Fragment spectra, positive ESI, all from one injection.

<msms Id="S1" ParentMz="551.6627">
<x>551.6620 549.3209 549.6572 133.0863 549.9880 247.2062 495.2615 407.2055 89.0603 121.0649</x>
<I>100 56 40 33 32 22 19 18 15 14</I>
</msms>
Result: By mass alone: 89.0603 C4H9O2+. It comes off at 417 s.

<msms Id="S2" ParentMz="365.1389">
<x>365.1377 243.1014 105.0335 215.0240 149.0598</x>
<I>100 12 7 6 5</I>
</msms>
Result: Ion C20H22NaO5+, likely [M+Na]+ of C20H22O5; structure open. Likely class: Benzene and substituted derivatives. This scan alone may not settle the call. It comes off at 421 s.
Ranked candidates for C20H22O5 [M+Na]+: Di(propylene glycol) dibenzoate, CC(COCC(C)OC(=O)c1ccccc1)OC(=O)c1ccccc1: 20%; 2-(2-benzoyloxypropoxy)propyl benzoate, CC(COC(=O)c1ccccc1)OCC(C)OC(=O)c1ccccc1: 11%; 3-(3-benzoyloxypropoxy)propyl benzoate, O=C(OCCCOCCCOC(=O)c1ccccc1)c1ccccc1: 8%; none of these: 61%
Peak assignments: 365.1377 C20H22NaO5+ (precursor); 149.0598 C9H9O2+; 105.0335 C7H5O+

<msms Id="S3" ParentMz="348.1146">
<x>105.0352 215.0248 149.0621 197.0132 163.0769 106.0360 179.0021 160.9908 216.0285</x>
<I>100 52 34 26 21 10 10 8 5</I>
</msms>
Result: Unassigned. It comes off at 405 s.

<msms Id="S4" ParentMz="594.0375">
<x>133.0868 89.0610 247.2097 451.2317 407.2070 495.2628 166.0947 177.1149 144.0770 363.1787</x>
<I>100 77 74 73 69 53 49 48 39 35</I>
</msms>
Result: By mass alone: 89.0610 C4H9O2+. It comes off at 415 s.

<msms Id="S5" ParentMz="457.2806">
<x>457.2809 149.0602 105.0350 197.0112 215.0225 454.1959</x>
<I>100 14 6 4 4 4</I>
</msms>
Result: Tentatively Bis[2-(2-butoxyethoxy)ethyl] hexandioate, CCCCOCCOCCOC(=O)CCCCC(=O)OCCOCCOCCCC (C22H42O8, [M+Na]+). This ion alone may not settle the call. It comes off at 402 s.
Peak assignments: 457.2809 C22H42NaO8+ (precursor); 149.0602 C9H9O2+; 105.0350 C7H5O+

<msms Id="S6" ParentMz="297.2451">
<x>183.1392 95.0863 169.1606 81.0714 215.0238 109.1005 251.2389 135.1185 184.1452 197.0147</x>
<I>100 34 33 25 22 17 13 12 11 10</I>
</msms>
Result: Best ion formula, uncertain: C18H33O3+. It comes off at 426 s.
Peak assignments: 251.2389 C17H31O+ (CH2O2 lost); 183.1392 C11H19O2+; 169.1606 C11H21O+; 135.1185 C10H15+; 109.1005 C8H13+; 95.0863 C7H11+; 81.0714 C6H9+

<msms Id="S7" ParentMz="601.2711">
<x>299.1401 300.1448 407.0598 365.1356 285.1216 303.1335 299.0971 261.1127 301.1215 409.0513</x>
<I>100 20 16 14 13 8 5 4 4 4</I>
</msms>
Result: Ion C33H37N4O7+, likely [M+H]+ of C33H36N4O7; structure open. Likely class: Tetrapyrroles and derivatives. It comes off at 307 s.
Ranked candidates for C33H36N4O7 [M+H]+: C=CC1=C(C)C(=Cc2[nH]c(Cc3[nH]c(C=C4NC(=O)C(C)=C4C=C)c(C)c3CCC(=O)O)c(CCC(=O)O)c2C)[NH+]([O-])C1=O: 10%; C=CC1=C(C)C(=Cc2[nH]c(Cc3[nH]c(C=C4NC(=O)C(C)=C4C4CO4)c(C)c3CCC(=O)O)c(CCC(=O)O)c2C)NC1=O (in silico): 7%; C=CC1=C(C)C(=O)NC1=Cc1[nH]c(Cc2[nH]c(C=C3NC(=O)C(C4CO4)=C3C)c(C)c2CCC(=O)O)c(CCC(=O)O)c1C (in silico): 3%; none of these: 80%
Peak assignments: 365.1356 C17H21N2O7+; 299.1401 C17H19N2O3+; 285.1216 C11H17N4O5+

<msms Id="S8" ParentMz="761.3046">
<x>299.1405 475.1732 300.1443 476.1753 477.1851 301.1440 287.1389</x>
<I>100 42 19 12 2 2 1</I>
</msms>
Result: Tentatively Bilirubin glucuronide, C=CC1=C(C)C(=Cc2[nH]c(Cc3[nH]c(C=C4NC(=O)C(C)=C4C=C)c(C)c3CCC(=O)O)c(CCC(=O)OC3OC(C(=O)O)C(O)C(O)C3O)c2C)NC1=O or a related isomer (C39H44N4O12, [M+H]+). Likely class: Tetrapyrroles and derivatives. It comes off at 328 s.
Ranked candidates for C39H44N4O12 [M+H]+: Bilirubin glucuronide, C=CC1=C(C)C(=Cc2[nH]c(Cc3[nH]c(C=C4NC(=O)C(C)=C4C=C)c(C)c3CCC(=O)O)c(CCC(=O)OC3OC(C(=O)O)C(O)C(O)C3O)c2C)NC1=O: 23%; mono(glucosyluronic acid)bilirubin, C=CC1=C(C)C(=Cc2[nH]c(Cc3[nH]c(C=C4NC(=O)C(C)=C4C=C)c(C)c3CCC(=O)OC3OC(C(=O)O)C(O)C(O)C3O)c(CCC(=O)O)c2C)NC1=O: 21%; C=CC1=C(C)C(=Cc2[nH]c(Cc3[nH]c(C=C4NC(=O)C(C)=C4C=C)c(C)c3CCC(=O)O)c(CCC(=O)OC3C(O)C(O)OC(C(=O)O)C3O)c2C)NC1=O: 3%; C=CC1=C(C)C(=Cc2[nH]c(Cc3[nH]c(C=C4NC(=O)C(C)=C4C=C)c(C)c3CCC(=O)O)c(CCC(=O)OC3C(O)OC(C(=O)O)C(O)C3O)c2C)NC1=O: 3%; none of these: 50%
Peak assignments: 475.1732 C23H27N2O9+; 299.1405 C17H19N2O3+

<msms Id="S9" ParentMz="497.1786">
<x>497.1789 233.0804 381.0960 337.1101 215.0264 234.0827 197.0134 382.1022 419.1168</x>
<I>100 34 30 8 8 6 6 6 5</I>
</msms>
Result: Ion C25H30NaO9+, likely [M+Na]+ of C25H30O9; structure open. Likely class: Benzene and substituted derivatives. It comes off at 341 s.
Peak assignments: 497.1789 C25H30NaO9+ (precursor); 381.0960 C19H18NaO7+; 337.1101 C20H17O5+

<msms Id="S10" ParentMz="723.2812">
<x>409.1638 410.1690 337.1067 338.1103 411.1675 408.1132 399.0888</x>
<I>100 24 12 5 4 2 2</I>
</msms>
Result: Tentative formulas, best first: C40H44NaO11+ (100% of fragment height). It comes off at 322 s.

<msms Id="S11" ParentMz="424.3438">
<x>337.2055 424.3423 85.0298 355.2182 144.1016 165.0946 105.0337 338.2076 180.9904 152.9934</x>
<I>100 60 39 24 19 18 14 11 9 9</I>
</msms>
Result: Composition C25H46NO4+; not identified further. This scan alone may not settle the call. Some main peaks are unassigned, so the spectrum may be mixed. It comes off at 413 s.

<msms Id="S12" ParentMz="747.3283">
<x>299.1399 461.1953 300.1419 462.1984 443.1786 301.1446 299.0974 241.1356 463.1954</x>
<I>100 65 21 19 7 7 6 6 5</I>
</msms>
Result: Tentatively C=CC1=C(C)C(=Cc2[nH]c(Cc3[nH]c(C=C4NC(=O)C(C)=C4C=C)c(C)c3CCC(=O)OCC3OC(O)C(O)C(O)C3O)c(CCC(=O)O)c2C)NC1=O or a related isomer (C39H46N4O11, [M+H]+). It comes off at 337 s.
Ranked candidates for C39H46N4O11 [M+H]+: C=CC1=C(C)C(=Cc2[nH]c(Cc3[nH]c(C=C4NC(=O)C(C)=C4C=C)c(C)c3CCC(=O)OCC3OC(O)C(O)C(O)C3O)c(CCC(=O)O)c2C)NC1=O: 8%; C=CC1=C(C)C(=Cc2[nH]c(Cc3[nH]c(C=C4NC(=O)C(C)=C4C=C)c(C)c3CCC(=O)O)c(CCC(=O)OC3OC(CO)C(O)C(O)C3O)c2C)NC1=O: 8%; C=CC1=C(C)C(=Cc2[nH]c(Cc3[nH]c(C=C4NC(=O)C(C)=C4C=C)c(C)c3CCC(=O)O)c(CCC(=O)OC3C(O)OC(CO)C(O)C3O)c2C)NC1=O (in silico): 3%; none of these: 81%
Peak assignments: 443.1786 C18H27N4O9+; 299.1399 C17H19N2O3+; 241.1356 C15H17N2O+

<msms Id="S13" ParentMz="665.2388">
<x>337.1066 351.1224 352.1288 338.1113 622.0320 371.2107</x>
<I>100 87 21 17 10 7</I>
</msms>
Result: Tentative formulas, best first: C39H37O10+ (91% of fragment height). It comes off at 384 s.

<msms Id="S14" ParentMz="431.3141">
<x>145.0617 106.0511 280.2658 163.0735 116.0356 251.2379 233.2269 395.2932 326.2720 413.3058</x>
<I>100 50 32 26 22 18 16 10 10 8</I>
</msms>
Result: Tentatively N-3-hydroxy-13-methyl-hexadecanoyl glycyl-serine, CC(C)CCCCCCCCCCCC(O)CC(=O)NCC(=O)NC(CO)C(=O)O or a related isomer (C22H42N2O6, [M+H]+). Likely class: Carboxylic acids and derivatives. It comes off at 395 s.
Ranked candidates for C22H42N2O6 [M+H]+: N-3-hydroxy-13-methyl-hexadecanoyl glycyl-serine, CC(C)CCCCCCCCCCCC(O)CC(=O)NCC(=O)NC(CO)C(=O)O: 64%; CCCCCCCCCCCCCCC(O)CC(=O)NCC(=O)NC(CO)C(=O)O (in silico): 4%; none of these: 32%
Peak assignments: 413.3058 C22H41N2O5+ (H2O lost); 395.2932 C22H39N2O4+ (2 H2O lost); 326.2720 C19H36NO3+; 280.2658 C18H34NO+; 251.2379 C17H31O+; 233.2269 C17H29+; 145.0617 C5H9N2O3+; 116.0356 C4H6NO3+; 106.0511 C3H8NO3+

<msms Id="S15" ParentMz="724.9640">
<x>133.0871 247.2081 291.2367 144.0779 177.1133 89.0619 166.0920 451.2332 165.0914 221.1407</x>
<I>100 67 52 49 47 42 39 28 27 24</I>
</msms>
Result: By mass alone: 133.0871 C6H13O3+. It comes off at 418 s.

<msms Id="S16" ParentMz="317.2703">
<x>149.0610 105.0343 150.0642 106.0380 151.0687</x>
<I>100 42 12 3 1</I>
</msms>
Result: Ion C18H37O4+, likely [M+H]+ of C18H36O4; structure open. It comes off at 386 s.

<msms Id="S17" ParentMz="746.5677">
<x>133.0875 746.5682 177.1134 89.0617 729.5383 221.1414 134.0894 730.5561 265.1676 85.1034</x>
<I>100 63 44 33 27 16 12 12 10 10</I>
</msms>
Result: Tentatively CCCCCCCCCCCCCOCCOCCOCCOCCOCCOCCOCCOCCOCCOCCOCCOCCO or a related isomer (C37H76O13, [M+NH4]+). Likely class: Organooxygen compounds. This scan alone may not settle the call. It comes off at 439 s.
Ranked candidates for C37H76O13 [M+NH4]+: CCCCCCCCCCCCCOCCOCCOCCOCCOCCOCCOCCOCCOCCOCCOCCOCCO: 36%; none of these: 64%
Peak assignments: 746.5682 C37H80NO13+ (precursor); 729.5383 C37H77O13+ (NH3 lost); 265.1676 C12H25O6+; 221.1414 C13H19NO2+•; 177.1134 C8H17O4+; 133.0875 C6H13O3+

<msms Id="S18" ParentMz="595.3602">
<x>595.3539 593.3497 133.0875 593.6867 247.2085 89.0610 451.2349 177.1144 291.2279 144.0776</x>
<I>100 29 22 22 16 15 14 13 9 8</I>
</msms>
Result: By mass alone: 89.0610 C4H9O2+. It comes off at 413 s.

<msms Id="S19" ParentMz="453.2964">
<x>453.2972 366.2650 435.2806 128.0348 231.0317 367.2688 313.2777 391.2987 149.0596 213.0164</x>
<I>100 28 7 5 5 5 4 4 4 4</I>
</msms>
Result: Ion C22H42N2NaO6+, likely [M+Na]+ of C22H42N2O6; structure open. Likely class: Carboxylic acids and derivatives. This scan alone may not settle the call. It comes off at 395 s.
Ranked candidates for C22H42N2O6 [M+Na]+: N-3-hydroxy-13-methyl-hexadecanoyl glycyl-serine, CC(C)CCCCCCCCCCCC(O)CC(=O)NCC(=O)NC(CO)C(=O)O: 23%; CCCCCCCCCCCCCCC(O)CC(=O)NCC(=O)NC(CO)C(=O)O (in silico): 5%; CCCC(C)CCCCCCCCCC(O)CC(=O)NCC(=O)NC(CO)C(=O)O: 3%; none of these: 69%
Peak assignments: 453.2972 C22H42N2NaO6+ (precursor); 149.0596 C9H9O2+; 128.0348 C5H6NO3+

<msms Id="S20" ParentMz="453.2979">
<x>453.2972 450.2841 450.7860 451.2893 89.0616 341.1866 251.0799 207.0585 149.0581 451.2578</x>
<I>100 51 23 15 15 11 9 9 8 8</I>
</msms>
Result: Best ion formula, uncertain: C27H42NaO4+. This ion alone may not settle the call. It comes off at 434 s.

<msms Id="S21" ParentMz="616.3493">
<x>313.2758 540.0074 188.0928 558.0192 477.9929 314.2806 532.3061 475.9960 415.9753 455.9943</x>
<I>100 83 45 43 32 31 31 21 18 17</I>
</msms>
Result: No annotation. It comes off at 381 s.

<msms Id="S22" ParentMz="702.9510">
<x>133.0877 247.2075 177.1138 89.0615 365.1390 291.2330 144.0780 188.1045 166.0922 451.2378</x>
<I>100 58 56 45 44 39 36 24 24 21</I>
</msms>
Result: No annotation. It comes off at 419 s.

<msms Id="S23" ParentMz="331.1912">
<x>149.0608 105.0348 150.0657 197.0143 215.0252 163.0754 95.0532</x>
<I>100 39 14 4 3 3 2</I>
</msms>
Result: Tentatively 2-(2-heptoxyethoxy)ethyl benzoate, CCCCCCCOCCOCCOC(=O)c1ccccc1 (C18H28O4, [M+Na]+). It comes off at 386 s.
Ranked candidates for C18H28O4 [M+Na]+: 2-(2-heptoxyethoxy)ethyl benzoate, CCCCCCCOCCOCCOC(=O)c1ccccc1: 58%; none of these: 42%
Peak assignments: 149.0608 C9H9O2+; 105.0348 C7H5O+

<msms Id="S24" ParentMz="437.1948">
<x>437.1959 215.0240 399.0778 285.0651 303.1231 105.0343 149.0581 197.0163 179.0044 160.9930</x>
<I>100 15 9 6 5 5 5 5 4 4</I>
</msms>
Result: Best ion formula, uncertain: C24H30NaO6+. This scan alone may not settle the call. It comes off at 349 s.

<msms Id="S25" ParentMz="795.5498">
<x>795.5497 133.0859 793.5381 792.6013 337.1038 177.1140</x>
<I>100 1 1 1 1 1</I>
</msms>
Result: Best ion formula, uncertain: C39H80NaO14+. This ion alone may not settle the call. It comes off at 435 s.

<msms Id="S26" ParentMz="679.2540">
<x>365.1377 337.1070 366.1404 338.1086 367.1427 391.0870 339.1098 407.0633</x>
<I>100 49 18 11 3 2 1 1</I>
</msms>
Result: Tentative formulas, best first: C33H44O13P+ (100% of fragment height). It comes off at 334 s.

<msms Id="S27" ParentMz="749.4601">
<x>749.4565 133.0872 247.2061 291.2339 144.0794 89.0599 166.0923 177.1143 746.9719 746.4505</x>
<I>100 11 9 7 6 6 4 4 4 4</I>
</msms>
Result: By mass alone: 133.0872 C6H13O3+, 89.0599 C4H9O2+. It comes off at 418 s.

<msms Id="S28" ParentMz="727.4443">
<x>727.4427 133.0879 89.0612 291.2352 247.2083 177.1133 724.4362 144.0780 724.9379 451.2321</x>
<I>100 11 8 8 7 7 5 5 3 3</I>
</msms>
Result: By mass alone: 89.0612 C4H9O2+. It comes off at 418 s.

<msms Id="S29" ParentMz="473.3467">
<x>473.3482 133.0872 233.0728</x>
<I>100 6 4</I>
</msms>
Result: Best ion formula, uncertain: C26H49O7+. This scan alone may not settle the call. It comes off at 430 s.
Ranked candidates for C26H48O7 [M+H]+: 2,2-dicyclohexyl-1,4,7,10,13,16,19-heptaoxacyclohenicosane, C1CCC(C2(C3CCCCC3)COCCOCCOCCOCCOCCOCCO2)CC1: 23%; none of these: 77%

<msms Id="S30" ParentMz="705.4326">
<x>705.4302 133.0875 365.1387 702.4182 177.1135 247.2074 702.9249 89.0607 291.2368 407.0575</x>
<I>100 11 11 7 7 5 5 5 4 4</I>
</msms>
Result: By mass alone: 89.0607 C4H9O2+. It comes off at 419 s.

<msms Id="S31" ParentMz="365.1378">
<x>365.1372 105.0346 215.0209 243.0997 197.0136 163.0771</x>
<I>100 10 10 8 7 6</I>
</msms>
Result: Tentatively Di(propylene glycol) dibenzoate, CC(COCC(C)OC(=O)c1ccccc1)OC(=O)c1ccccc1 or a related isomer (C20H22O5, [M+Na]+). It comes off at 314 s.
Ranked candidates for C20H22O5 [M+Na]+: Di(propylene glycol) dibenzoate, CC(COCC(C)OC(=O)c1ccccc1)OC(=O)c1ccccc1: 15%; [2-(benzoyloxymethyl)-2-(hydroxymethyl)butyl] benzoate, CCC(CO)(COC(=O)c1ccccc1)COC(=O)c1ccccc1: 9%; 3-(3-benzoyloxypropoxy)propyl benzoate, O=C(OCCCOCCCOC(=O)c1ccccc1)c1ccccc1: 6%; 1-(1-benzoyloxypropoxy)propyl benzoate, CCC(OC(=O)c1ccccc1)OC(CC)OC(=O)c1ccccc1: 6%; 2-(2-benzoyloxypropoxy)propyl benzoate, CC(COC(=O)c1ccccc1)OCC(C)OC(=O)c1ccccc1: 4%; none of these: 60%
Peak assignments: 365.1372 C20H22NaO5+ (precursor); 243.0997 C13H16NaO3+; 163.0771 C10H11O2+; 105.0346 C7H5O+

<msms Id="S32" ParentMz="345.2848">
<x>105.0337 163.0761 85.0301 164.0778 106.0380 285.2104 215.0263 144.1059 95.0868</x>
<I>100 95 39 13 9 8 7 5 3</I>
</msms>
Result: Best ion formula, uncertain: C19H38NO4+. The selected precursor is its M+1 isotope peak. It comes off at 343 s.

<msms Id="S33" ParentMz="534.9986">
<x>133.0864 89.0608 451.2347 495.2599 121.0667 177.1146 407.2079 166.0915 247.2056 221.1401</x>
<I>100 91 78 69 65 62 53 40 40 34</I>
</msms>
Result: By mass alone: 89.0608 C4H9O2+. It comes off at 416 s.

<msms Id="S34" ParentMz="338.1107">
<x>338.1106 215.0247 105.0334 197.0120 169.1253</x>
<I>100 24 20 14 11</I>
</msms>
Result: Best ion formula, uncertain: C18H18NaO5+. The selected precursor is its M+1 isotope peak. It comes off at 423 s.

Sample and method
Sample origin: Homo sapiens
Mass spectrometer: maXis
Preparation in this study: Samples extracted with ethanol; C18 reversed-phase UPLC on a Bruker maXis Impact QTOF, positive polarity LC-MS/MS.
Material: feces
Method: C18 RP-UPLC maXis Impact positive mode
Clinical group: healthy late preterm infant
Tags: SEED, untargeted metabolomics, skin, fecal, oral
